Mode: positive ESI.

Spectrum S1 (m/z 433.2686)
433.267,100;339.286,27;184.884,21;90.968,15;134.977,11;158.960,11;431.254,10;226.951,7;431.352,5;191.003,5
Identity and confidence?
Ion formula probably C20H43NaO6P+. Observed at 9.1 min.

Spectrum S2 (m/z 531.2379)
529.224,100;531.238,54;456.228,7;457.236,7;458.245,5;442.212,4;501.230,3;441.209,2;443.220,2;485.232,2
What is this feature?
Candidate ion formulas, none certain: C32H35O7+ (74% of fragment height). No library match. Observed at 9.1 min.

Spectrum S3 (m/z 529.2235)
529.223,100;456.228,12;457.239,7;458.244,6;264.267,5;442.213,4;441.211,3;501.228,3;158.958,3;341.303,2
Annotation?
Precursor loses CO to 501.228. No confident formula. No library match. Observed at 9.2 min.

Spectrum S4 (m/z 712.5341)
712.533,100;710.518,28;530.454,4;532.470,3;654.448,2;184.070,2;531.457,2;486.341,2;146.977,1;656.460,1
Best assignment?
Ion formula C38H75NNaO9+; adduct and structure open. Another ion of the same compound would help confirm this. Observed at 9.3 min.

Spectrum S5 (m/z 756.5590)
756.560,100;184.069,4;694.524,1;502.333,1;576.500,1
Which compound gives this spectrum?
Ion formula C40H79NNaO10+; adduct and structure open. Another ion of the same compound would help confirm this. Observed at 9.3 min.

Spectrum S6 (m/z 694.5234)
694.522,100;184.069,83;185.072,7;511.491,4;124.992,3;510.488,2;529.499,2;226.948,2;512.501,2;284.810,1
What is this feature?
Ion formula C38H73NNaO8+; adduct and structure open. Another ion of the same compound would help confirm this. Observed at 9.3 min.

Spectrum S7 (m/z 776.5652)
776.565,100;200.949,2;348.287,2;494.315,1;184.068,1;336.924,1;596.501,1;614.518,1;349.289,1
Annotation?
Ion formula probably C43H79NNaO9+. Observed at 9.8 min.

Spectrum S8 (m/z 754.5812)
257.224,100;274.252,50 "C19H32N+";574.521,40 "C37H68NO3+";275.236,33 "C19H31O+";300.289,33 "C18H38NO2+";396.348,33 "C24H46NO3+";258.229,24;556.509,22 "C37H66NO2+";292.263,21 "C19H34NO+";179.176,21
Which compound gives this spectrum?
Ion formula C43H80NO9+; adduct and structure open. Class: Sphingolipids. (p = 0.99). Observed at 9.8 min.

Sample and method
Species: Kyphosus hawaiiensis
MS platform: maXis
Preparation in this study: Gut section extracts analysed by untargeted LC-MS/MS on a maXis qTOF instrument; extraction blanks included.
Setting: wild-caught
Treatment: wild diet
Material: gut (foregut or midgut)
Data set: Kyphosid gut samples from Kona monodiet trials Feb 2020
Tags: fish, seaweed, digestion, metabolomics
